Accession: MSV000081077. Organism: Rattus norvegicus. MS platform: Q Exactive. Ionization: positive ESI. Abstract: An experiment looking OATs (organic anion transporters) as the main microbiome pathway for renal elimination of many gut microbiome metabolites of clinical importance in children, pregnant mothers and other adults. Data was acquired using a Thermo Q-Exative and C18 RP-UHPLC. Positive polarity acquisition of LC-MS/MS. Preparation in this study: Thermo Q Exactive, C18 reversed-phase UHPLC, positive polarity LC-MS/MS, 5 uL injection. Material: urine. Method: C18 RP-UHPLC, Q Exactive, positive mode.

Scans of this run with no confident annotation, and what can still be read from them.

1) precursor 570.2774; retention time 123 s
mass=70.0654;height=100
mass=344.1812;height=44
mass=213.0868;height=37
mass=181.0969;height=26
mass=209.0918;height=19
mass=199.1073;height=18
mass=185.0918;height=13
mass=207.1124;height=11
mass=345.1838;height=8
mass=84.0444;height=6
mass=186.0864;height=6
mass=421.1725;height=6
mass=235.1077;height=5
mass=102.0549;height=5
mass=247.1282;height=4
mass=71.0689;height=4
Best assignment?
Best ion formula, uncertain: C25H40N5O10+. Estimated probability 0.59.
Fragment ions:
70.0654 C4H8N+
84.0444 C4H6NO+
102.0549 C4H8NO2+
181.0969 C9H13N2O2+
185.0918 C8H13N2O3+
186.0864 C7H12N3O3+
199.1073 C9H15N2O3+
207.1124 C11H15N2O2+
209.0918 C10H13N2O3+
213.0868 C9H13N2O4+
235.1077 C12H15N2O3+
247.1282 C10H19N2O5+
344.1812 C15H26N3O6+
421.1725 C19H25N4O7+ (C6H15NO3 lost)

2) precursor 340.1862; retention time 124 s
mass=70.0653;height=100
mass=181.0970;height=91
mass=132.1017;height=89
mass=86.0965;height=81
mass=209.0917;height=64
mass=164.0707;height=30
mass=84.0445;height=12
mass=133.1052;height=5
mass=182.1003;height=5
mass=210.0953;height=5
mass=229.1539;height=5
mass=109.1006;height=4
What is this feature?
Tentatively CCC(C)C(NC(=O)C1CCC(=O)N1)C(=O)N1CCCC1C(=O)O or a related isomer (C16H25N3O5, [M+H]+). Estimated probability 0.50.
Structure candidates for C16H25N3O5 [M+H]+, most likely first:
CCC(C)C(NC(=O)C1CCC(=O)N1)C(=O)N1CCCC1C(=O)O, p=0.06
CC(C)CC(NC(=O)C1CCCN1C(=O)C1CCC(=O)N1)C(=O)O (in silico), p=0.03
CCC(C)C(NC(=O)C1CCCN1C(=O)C1CCC(=O)N1)C(=O)O (in silico), p=0.03
none of these, p=0.88
Fragment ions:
70.0653 C4H8N+
84.0445 C4H6NO+
86.0965 C5H12N+
109.1006 C8H13+
132.1017 C6H14NO2+
164.0707 C9H10NO2+ (C7H16N2O3 lost)
181.0970 C9H13N2O2+ (C7H13NO3 lost)
209.0917 C10H13N2O3+ (C6H13NO2 lost)
229.1539 C11H21N2O3+ (C5H5NO2 lost)

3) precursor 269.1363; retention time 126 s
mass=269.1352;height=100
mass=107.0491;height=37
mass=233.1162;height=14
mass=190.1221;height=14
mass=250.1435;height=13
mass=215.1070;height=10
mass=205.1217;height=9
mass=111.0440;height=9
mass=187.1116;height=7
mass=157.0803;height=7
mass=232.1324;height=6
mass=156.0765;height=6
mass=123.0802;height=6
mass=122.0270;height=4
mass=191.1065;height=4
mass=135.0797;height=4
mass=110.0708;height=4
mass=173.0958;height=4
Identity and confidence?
Ion formula C12H22NaO5+; adduct and structure open. Another ion of the same compound would help confirm this.

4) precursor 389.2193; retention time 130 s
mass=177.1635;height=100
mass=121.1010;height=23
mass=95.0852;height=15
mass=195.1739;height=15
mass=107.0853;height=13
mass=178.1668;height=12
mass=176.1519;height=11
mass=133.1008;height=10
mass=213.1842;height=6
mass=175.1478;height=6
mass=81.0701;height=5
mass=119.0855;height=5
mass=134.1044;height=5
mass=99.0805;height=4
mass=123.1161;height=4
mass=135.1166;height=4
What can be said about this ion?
Small ions: 133.1008 C10H13+, 121.1010 C9H13+, 107.0853 C8H11+, 95.0852 C7H11+, 81.0701 C6H9+.

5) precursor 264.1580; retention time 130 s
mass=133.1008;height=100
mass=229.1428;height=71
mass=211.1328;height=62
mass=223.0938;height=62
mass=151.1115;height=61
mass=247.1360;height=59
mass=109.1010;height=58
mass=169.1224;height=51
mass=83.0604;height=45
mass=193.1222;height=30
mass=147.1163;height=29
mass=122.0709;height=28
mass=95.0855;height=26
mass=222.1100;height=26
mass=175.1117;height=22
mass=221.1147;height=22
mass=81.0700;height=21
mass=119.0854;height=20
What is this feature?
Losses from the precursor: C3H6 to 222.1100. Small ions: 169.1224 C10H17O2+, 151.1115 C10H15O+, 147.1163 C11H15+, 133.1008 C10H13+, 119.0854 C9H11+, 109.1010 C8H13+, 95.0855 C7H11+, 83.0604 C4H7N2+, 81.0700 C6H9+.

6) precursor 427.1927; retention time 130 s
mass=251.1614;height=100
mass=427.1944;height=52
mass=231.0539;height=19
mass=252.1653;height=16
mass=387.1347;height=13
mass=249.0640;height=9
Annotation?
C19H32NaO9+; most likely C19H32O9 as [M+Na]+. No structure assigned. Another ion of the same compound would help confirm this. Estimated probability 0.75.
Fragment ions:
251.1614 C13H24NaO3+ (C6H8O6 lost)
427.1944 precursor

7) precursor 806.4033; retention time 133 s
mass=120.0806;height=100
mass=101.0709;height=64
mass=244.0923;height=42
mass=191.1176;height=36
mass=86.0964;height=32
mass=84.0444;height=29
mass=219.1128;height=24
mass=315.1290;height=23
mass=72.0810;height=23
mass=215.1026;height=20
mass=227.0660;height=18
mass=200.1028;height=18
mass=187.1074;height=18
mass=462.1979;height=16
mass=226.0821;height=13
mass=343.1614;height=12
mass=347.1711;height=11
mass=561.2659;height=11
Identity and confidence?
Best ion formula, uncertain: C36H56N9O12+. Estimated probability 0.57.
Fragment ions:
72.0810 C4H10N+
84.0444 C4H6NO+
86.0964 C5H12N+
101.0709 C4H9N2O+
120.0806 C8H10N+
187.1074 C8H15N2O3+
191.1176 C11H15N2O+
200.1028 C8H14N3O3+
215.1026 C9H15N2O4+
219.1128 C12H15N2O2+
226.0821 C9H12N3O4+
227.0660 C9H11N2O5+
244.0923 C9H14N3O5+

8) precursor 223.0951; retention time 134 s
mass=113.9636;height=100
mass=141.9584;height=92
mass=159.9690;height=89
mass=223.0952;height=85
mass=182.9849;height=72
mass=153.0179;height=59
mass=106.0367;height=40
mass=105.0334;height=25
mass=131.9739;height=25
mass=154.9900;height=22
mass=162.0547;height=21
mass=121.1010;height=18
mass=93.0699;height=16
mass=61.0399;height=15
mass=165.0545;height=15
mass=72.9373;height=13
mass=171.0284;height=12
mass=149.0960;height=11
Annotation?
Losses from the precursor: C2H2O3 to 149.0960. Small ions: 149.0960 C10H13O+, 121.1010 C9H13+, 93.0699 C7H9+.

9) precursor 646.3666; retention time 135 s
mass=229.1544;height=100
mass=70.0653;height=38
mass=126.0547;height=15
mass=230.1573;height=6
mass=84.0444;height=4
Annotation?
Small ions: 126.0547 C6H8NO2+, 70.0653 C4H8N+.

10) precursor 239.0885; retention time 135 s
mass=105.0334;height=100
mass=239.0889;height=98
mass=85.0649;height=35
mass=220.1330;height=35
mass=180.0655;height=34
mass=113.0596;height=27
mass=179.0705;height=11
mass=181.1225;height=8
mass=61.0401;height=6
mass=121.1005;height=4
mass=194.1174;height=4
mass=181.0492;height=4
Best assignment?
Best ion formula, uncertain: C10H16NaO5+. Another ion of the same compound would help confirm this. Estimated probability 0.72.
Fragment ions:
85.0649 C5H9O+ (C5H7NaO4 lost)
105.0334 C7H5O+ (C3H11NaO4 lost)
113.0596 C6H9O2+ (C4H7NaO3 lost)
121.1005 C9H13+ (CH3NaO5 lost)
179.0705 C10H11O3+ (H5NaO2 lost)
239.0889 precursor

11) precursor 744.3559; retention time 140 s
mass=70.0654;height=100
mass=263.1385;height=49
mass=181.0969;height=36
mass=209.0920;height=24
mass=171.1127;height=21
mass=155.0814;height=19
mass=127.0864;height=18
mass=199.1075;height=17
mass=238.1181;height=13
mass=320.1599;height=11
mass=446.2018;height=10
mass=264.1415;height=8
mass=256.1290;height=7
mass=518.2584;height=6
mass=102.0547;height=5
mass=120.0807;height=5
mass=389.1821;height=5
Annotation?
Small ions: 171.1127 C8H15N2O2+, 155.0814 C7H11N2O2+, 127.0864 C6H11N2O+, 70.0654 C4H8N+.

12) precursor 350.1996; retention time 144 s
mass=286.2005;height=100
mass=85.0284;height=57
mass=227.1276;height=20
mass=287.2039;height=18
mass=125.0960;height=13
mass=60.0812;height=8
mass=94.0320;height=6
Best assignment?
Best ion formula, uncertain: C16H32NO5S+. Estimated probability 0.52.
Fragment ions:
60.0812 C3H10N+
85.0284 C4H5O2+
94.0320 C2H8NOS+
125.0960 C8H13O+
227.1276 C12H19O4+ (C4H13NOS lost)
286.2005 C15H28NO4+ (CH4OS lost)

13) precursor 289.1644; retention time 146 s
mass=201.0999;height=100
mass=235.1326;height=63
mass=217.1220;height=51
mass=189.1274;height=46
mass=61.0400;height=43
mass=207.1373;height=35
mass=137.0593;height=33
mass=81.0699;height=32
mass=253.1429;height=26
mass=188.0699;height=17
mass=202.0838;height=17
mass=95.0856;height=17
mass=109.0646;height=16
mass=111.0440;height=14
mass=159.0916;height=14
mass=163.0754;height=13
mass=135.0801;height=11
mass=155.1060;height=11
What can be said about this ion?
C14H25O6+; most likely C14H24O6 as [M+H]+. No structure assigned. Estimated probability 0.95.
Fragment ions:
81.0699 C6H9+
95.0856 C7H11+ (C7H14O6 lost)
109.0646 C7H9O+ (C7H16O5 lost)
111.0440 C6H7O2+ (C8H18O4 lost)
135.0801 C9H11O+ (C5H14O5 lost)
137.0593 C8H9O2+ (C6H16O4 lost)
155.1060 C9H15O2+ (C5H10O4 lost)
189.1274 C13H17O+ (CH8O5 lost)
207.1373 C13H19O2+ (CH6O4 lost)
217.1220 C14H17O2+ (H8O4 lost)
235.1326 C14H19O3+ (3 H2O lost)
253.1429 C14H21O4+ (2 H2O lost)

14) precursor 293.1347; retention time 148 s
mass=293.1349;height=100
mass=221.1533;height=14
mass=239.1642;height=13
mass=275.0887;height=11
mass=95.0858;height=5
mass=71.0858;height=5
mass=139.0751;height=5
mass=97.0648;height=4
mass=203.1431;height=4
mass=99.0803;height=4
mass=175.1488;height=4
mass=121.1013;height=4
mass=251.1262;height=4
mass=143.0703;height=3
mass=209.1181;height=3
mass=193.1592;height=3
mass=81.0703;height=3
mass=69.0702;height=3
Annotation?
Small ions: 143.0703 C7H11O3+, 121.1013 C9H13+, 99.0803 C6H11O+, 97.0648 C6H9O+, 95.0858 C7H11+, 81.0703 C6H9+, 71.0858 C5H11+, 69.0702 C5H9+.

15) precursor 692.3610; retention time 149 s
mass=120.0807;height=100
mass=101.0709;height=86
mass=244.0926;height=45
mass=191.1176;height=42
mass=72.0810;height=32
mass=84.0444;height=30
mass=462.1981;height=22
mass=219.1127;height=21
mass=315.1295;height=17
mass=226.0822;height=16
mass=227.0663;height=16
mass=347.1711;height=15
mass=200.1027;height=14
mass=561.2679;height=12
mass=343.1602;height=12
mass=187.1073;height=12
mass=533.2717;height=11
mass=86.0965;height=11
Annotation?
C32H50N7O10+; most likely C32H49N7O10 as [M+H]+. No structure assigned. Estimated probability 0.80.
Structure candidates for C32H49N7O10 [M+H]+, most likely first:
CCC(C)C(NC(=O)C(CCC(N)=O)NC(=O)C(C)NC(=O)C(Cc1ccccc1)NC(=O)C(NC(=O)C(N)CC(=O)O)C(C)C)C(=O)O (in silico), p=0.08
CC(C)CC(N)C(=O)NC(CCC(=O)O)C(=O)NC(C(=O)NC(Cc1ccccc1)C(=O)NC(CCC(N)=O)C(=O)NCC(=O)O)C(C)C, p=0.06
none of these, p=0.86
Fragment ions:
72.0810 C4H10N+
84.0444 C4H6NO+
86.0965 C5H12N+
101.0709 C4H9N2O+
120.0807 C8H10N+
187.1073 C8H15N2O3+
191.1176 C11H15N2O+
200.1027 C8H14N3O3+
219.1127 C12H15N2O2+
226.0822 C9H12N3O4+
227.0663 C9H11N2O5+
244.0926 C9H14N3O5+
462.1981 C21H28N5O7+
533.2717 C25H37N6O7+ (C7H13NO3 lost)

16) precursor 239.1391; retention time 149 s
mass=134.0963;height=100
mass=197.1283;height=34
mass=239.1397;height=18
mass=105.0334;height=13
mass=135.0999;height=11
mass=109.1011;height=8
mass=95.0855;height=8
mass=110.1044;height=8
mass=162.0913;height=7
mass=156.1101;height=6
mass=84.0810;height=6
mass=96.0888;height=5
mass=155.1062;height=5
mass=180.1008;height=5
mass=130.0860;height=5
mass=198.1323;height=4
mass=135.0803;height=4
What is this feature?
C12H19N2O3+; most likely C12H18N2O3 as [M+H]+. No structure assigned. This scan alone may not settle the call. Estimated probability 0.92.
Structure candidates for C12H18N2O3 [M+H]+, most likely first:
CC(=O)NC(CCCCn1cccc1)C(=O)O (in silico), p=0.12
CC(=O)c1cccn1CCCCC(N)C(=O)O (in silico), p=0.05
none of these, p=0.83
Fragment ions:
84.0810 C5H10N+ (C7H9NO3 lost)
95.0855 C7H11+ (C5H8N2O3 lost)
105.0334 C7H5O+ (C5H14N2O2 lost)
109.1011 C8H13+ (C4H6N2O3 lost)
130.0860 C6H12NO2+ (C6H7NO lost)
134.0963 C9H12N+ (C3H7NO3 lost)
135.0803 C9H11O+ (C3H8N2O2 lost)
155.1062 C9H15O2+ (C3H4N2O lost)
162.0913 C10H12NO+ (C2H7NO2 lost)
180.1008 C10H14NO2+ (C2H5NO lost)
197.1283 C10H17N2O2+ (C2H2O lost)
239.1397 precursor

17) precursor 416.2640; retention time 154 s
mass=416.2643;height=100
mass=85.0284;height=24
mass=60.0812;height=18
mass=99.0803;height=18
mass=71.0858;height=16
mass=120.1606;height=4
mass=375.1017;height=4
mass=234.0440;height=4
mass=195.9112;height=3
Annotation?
Formula candidates: C21H38NO7+ (69% of fragment height). If C21H38NO7+: assigned ions: 99.0803 C6H11O+, 85.0284 C4H5O2+, 71.0858 C5H11+.

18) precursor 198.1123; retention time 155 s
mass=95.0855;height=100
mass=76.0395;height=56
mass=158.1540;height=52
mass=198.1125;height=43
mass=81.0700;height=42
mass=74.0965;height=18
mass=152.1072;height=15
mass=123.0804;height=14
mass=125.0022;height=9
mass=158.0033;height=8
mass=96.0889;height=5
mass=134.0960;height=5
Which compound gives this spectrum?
C10H16NO3+; most likely C10H15NO3 as [M+H]+. No structure assigned. Likely class: Carboxylic acids and derivatives. Estimated probability 0.75.
Fragment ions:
74.0965 C4H12N+ (C6H4O3 lost)
76.0395 C2H6NO2+ (C8H10O lost)
81.0700 C6H9+ (C4H7NO3 lost)
95.0855 C7H11+ (C3H5NO3 lost)
123.0804 C8H11O+ (C2H5NO2 lost)
134.0960 C9H12N+ (CH2O2 + H2O lost)
152.1072 C9H14NO+ (CH2O2 lost)
198.1125 precursor

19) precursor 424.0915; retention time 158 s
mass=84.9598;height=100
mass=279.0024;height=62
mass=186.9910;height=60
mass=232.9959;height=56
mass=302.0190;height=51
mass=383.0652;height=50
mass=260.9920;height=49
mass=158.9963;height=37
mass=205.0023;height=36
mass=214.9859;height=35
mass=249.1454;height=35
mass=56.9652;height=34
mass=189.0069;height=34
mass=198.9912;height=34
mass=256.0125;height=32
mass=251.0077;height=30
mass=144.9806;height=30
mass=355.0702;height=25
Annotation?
Probably not a sample metabolite as such: calcium adduct ion, CaC14H25N2O8Cl+. Estimated probability 0.62.

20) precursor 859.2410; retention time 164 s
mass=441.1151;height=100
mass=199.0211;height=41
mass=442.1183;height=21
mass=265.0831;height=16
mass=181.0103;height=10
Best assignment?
Best ion formula, uncertain: C42H44NaO18+. Estimated probability 0.78.
Fragment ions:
181.0103 C6H6NaO5+
199.0211 C6H8NaO6+
265.0831 C15H14NaO3+
441.1151 C21H22NaO9+

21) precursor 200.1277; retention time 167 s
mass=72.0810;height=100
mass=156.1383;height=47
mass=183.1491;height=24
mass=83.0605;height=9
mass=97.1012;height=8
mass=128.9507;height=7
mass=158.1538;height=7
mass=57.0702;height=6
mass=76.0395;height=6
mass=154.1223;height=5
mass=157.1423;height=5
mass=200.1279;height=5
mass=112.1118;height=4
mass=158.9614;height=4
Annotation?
C10H18NO3+; most likely C10H17NO3 as [M+H]+. No structure assigned. Estimated probability 0.70.
Fragment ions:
57.0702 C4H9+ (C6H9NO3 lost)
72.0810 C4H10N+ (C6H8O3 lost)
76.0395 C2H6NO2+ (C8H12O lost)
97.1012 C7H13+ (C3H5NO3 lost)
112.1118 C7H14N+ (C3H4O3 lost)
154.1223 C9H16NO+ (CH2O2 lost)
156.1383 C9H18NO+ (CO2 lost)
200.1279 precursor

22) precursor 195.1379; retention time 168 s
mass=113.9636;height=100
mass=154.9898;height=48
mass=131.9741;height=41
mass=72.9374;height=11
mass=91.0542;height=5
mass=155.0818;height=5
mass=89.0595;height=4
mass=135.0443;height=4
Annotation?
C12H19O2+; most likely C12H18O2 as [M+H]+. No structure assigned. Much of the strong signal is not assigned to this ion.

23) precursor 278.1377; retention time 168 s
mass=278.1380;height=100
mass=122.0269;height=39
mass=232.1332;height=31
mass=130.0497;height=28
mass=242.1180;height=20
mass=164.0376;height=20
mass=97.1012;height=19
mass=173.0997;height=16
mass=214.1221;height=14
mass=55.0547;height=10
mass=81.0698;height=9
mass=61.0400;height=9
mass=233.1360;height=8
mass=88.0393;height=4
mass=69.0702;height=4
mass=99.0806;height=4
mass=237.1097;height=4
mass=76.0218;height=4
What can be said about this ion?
Ion formula C15H20NO4+; adduct and structure open. This scan alone may not settle the call. Estimated probability 0.93.
Fragment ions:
55.0547 C4H7+
69.0702 C5H9+
81.0698 C6H9+ (C9H11NO4 lost)
88.0393 C3H6NO2+ (C12H14O2 lost)
97.1012 C7H13+ (C8H7NO4 lost)
99.0806 C6H11O+ (C9H9NO3 lost)
130.0497 C5H8NO3+ (C10H12O lost)
214.1221 C14H16NO+ (CH2O2 + H2O lost)
232.1332 C14H18NO2+ (CH2O2 lost)
242.1180 C15H16NO2+ (2 H2O lost)
278.1380 precursor

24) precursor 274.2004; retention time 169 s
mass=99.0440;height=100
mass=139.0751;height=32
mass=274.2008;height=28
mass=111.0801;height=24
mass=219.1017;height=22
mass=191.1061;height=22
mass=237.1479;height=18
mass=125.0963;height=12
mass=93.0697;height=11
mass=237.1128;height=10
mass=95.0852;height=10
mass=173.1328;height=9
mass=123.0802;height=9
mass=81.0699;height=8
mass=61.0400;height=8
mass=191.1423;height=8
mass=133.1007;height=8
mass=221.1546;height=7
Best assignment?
Best ion formula, uncertain: C14H28NO4+. Estimated probability 0.63.
Fragment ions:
81.0699 C6H9+ (C8H19NO4 lost)
93.0697 C7H9+ (C7H19NO4 lost)
95.0852 C7H11+ (C7H17NO4 lost)
99.0440 C5H7O2+ (C9H21NO2 lost)
111.0801 C7H11O+ (C7H17NO3 lost)
123.0802 C8H11O+ (C6H17NO3 lost)
125.0963 C8H13O+ (C6H15NO3 lost)
133.1007 C10H13+ (C4H15NO4 lost)
139.0751 C8H11O2+ (C6H17NO2 lost)
173.1328 C13H17+ (CH11NO4 lost)
191.1423 C13H19O+ (CH9NO3 lost)
274.2008 precursor

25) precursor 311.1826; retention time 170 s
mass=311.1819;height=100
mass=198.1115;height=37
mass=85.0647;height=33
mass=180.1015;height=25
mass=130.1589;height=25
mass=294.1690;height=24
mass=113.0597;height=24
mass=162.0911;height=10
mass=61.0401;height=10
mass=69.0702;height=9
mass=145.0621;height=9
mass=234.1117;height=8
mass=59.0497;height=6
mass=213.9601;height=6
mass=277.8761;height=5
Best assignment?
Small ions: 130.1589 C8H20N+, 113.0597 C6H9O2+, 85.0647 C5H9O+, 69.0702 C5H9+, 59.0497 C3H7O+.
